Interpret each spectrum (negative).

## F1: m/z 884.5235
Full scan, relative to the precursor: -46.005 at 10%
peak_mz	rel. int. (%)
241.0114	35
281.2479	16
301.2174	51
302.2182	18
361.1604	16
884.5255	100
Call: Tentative composition C47H80ClNO10P-. Another ion of the same compound would help confirm this. Estimated probability 0.83. RT = 7.5 min Energy setting: 30.
Assigned peaks: m/z 884.5255 C47H80ClNO10P- precursor; m/z 361.1604 C27H21O-; m/z 301.2174 C20H29O2-; m/z 281.2479 C18H33O2-

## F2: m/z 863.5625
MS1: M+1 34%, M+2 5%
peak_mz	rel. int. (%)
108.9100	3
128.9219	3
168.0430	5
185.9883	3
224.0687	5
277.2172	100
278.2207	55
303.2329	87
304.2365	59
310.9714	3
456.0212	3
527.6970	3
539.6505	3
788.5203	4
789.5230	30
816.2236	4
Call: [M+CH3COO]- of PC 38:7, C46H78NO8P. What was isolated is the M+1 isotope of that ion. Estimated probability 0.90. RT = 7.5 min Energy setting: 30.

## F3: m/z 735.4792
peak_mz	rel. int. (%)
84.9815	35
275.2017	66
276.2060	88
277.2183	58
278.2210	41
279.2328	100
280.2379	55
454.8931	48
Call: The ion is C41H69NO8P-. What was isolated is the M+1 isotope of that ion. RT = 7.9 min Energy setting: 30.

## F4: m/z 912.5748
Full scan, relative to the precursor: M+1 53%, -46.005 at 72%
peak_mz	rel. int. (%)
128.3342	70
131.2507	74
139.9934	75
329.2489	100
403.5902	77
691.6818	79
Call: Tentative composition C52H83NO10P-. Some main peaks are unassigned, so the spectrum may be mixed. RT = 7.9 min Energy setting: 30.

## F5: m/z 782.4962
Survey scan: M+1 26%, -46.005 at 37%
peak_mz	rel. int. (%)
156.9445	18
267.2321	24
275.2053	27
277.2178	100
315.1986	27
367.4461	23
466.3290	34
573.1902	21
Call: Tentative composition C42H73NO10P-. Estimated probability 0.57. RT = 8.1 min Energy setting: 30.
Assigned peaks: m/z 466.3290 C23H49NO6P-; m/z 315.1986 C23H25N-•; m/z 277.2178 C18H29O2-; m/z 267.2321 C17H31O2-

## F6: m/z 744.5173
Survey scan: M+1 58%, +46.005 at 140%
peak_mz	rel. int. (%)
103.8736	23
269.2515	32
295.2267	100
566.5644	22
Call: Tentative composition C40H75NO9P-. RT = 8.3 min Energy setting: 30.

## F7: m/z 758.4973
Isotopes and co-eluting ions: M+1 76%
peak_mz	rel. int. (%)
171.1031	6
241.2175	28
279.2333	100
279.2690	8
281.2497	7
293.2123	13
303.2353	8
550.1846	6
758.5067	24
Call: Tentative composition C40H73NO10P-. Estimated probability 0.59. RT = 8.3 min Energy setting: 30.
Assigned peaks: m/z 293.2123 C18H29O3-; m/z 279.2690 C19H35O-; m/z 279.2333 C18H31O2-; m/z 241.2175 C15H29O2-; m/z 171.1031 C9H15O3-

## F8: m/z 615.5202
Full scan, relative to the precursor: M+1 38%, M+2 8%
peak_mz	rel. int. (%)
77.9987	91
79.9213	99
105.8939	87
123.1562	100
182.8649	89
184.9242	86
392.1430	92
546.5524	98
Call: Likely inorganic or metal-containing ion. Estimated probability 0.65. RT = 8.4 min Energy setting: 30.

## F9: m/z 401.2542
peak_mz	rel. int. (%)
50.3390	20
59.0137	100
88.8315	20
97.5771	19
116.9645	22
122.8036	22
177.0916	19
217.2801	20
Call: Tentative composition C21H37O7-. Some main peaks are unassigned, so the spectrum may be mixed. The spectrum may be mixed. RT = 8.5 min Energy setting: 30.

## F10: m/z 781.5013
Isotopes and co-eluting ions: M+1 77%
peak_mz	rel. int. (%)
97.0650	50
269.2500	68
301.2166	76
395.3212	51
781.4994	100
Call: Tentative composition C43H74O10P-. RT = 8.5 min Energy setting: 30.
Assigned peaks: m/z 781.4994 C43H74O10P- precursor; m/z 301.2166 C20H29O2-; m/z 97.0650 C6H9O-

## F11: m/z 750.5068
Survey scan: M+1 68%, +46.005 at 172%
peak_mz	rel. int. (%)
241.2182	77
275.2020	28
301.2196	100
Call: The ion is C42H73NO8P-. Estimated probability 1.00. RT = 8.6 min Energy setting: 30.
Assigned peaks: m/z 275.2020 C18H27O2-; m/z 241.2182 C15H29O2-

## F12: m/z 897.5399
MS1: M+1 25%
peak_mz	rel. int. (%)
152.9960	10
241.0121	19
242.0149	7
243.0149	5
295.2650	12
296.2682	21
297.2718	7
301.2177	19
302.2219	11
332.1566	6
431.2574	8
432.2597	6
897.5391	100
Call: Tentative composition C48H80O13P-. What was isolated is the M+2 isotope of that ion. Estimated probability 0.83. RT = 8.7 min Energy setting: 30.

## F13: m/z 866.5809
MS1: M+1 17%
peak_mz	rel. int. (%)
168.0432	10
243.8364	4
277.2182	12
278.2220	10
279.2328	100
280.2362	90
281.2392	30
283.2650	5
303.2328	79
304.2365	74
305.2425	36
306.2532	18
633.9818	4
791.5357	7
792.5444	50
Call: Tentative composition C48H83NO10P-. What was isolated is the M+2 isotope of that ion. RT = 8.7 min Energy setting: 30.

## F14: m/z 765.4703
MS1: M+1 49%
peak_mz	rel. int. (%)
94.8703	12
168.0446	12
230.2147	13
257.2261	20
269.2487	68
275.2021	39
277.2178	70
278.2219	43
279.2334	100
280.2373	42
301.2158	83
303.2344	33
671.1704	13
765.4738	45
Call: Likely formula C42H71O10P ([M-H]-, ion C42H70O10P-). Estimated probability 0.89. RT = 8.9 min Energy setting: 30.
Assigned peaks: m/z 765.4738 C42H70O10P- precursor; m/z 279.2334 C18H31O2-; m/z 277.2178 C18H29O2-; m/z 275.2021 C18H27O2-; m/z 269.2487 C17H33O2-

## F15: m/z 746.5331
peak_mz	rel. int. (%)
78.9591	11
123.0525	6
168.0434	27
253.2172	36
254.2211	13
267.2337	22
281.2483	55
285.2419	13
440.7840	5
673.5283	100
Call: Tentative composition C40H77NO9P-. Estimated probability 0.65. RT = 8.9 min Energy setting: 30.
Assigned peaks: m/z 281.2483 C18H33O2-; m/z 267.2337 C17H31O2-; m/z 253.2172 C16H29O2-; m/z 168.0434 C4H11NO4P-; m/z 78.9591 O3P-

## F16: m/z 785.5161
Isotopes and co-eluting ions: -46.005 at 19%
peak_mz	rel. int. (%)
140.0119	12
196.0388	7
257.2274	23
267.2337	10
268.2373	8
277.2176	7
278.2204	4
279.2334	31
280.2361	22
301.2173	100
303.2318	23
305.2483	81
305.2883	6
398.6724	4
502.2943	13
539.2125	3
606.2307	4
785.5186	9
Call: Tentative composition C42H75NO10P-. What was isolated is the M+1 isotope of that ion. Estimated probability 0.72. RT = 9.1 min Energy setting: 30.

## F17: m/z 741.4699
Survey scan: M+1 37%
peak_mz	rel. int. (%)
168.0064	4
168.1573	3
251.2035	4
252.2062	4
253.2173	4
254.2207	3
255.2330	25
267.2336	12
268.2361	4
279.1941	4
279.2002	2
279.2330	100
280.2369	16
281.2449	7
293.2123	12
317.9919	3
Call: Likely formula C40H71O10P ([M-H]-, ion C40H70O10P-). Estimated probability 0.74. RT = 9.2 min Energy setting: 30.
Assigned peaks: m/z 293.2123 C18H29O3-; m/z 279.2330 C18H31O2-; m/z 267.2336 C17H31O2-; m/z 255.2330 C16H31O2-

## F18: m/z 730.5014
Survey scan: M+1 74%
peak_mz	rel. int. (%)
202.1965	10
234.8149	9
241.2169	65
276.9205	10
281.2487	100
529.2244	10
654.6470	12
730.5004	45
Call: Tentative formulas, best first: C39H73NO9P- (score 0.82, explains 53%). Top candidate: [M-H]- of C39H74NO9P. If C39H73NO9P-: fragments: 281.2487 C18H33O2-, 241.2169 C15H29O2-. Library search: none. RT = 9.3 min Energy setting: 30.

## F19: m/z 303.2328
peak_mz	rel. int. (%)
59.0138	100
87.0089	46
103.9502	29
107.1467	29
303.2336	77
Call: The ion is C20H31O2-. May be an in-source fragment. The spectrum may be mixed. RT = 9.4 min Energy setting: 30.

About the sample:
Source: Caenorhabditis elegans
Mass spectrometer: Thermo Orbitrap ID-X Tribrid
Preparation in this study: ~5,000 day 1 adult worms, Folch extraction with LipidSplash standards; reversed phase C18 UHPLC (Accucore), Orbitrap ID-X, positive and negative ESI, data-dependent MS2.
Material: whole worms (day 1 adults)
Medium: NGM plates with OP50, 51 mM NaCl
Genotype: wild type
Method: negative mode lipidomics, C18
Time: day 1 adult
Study: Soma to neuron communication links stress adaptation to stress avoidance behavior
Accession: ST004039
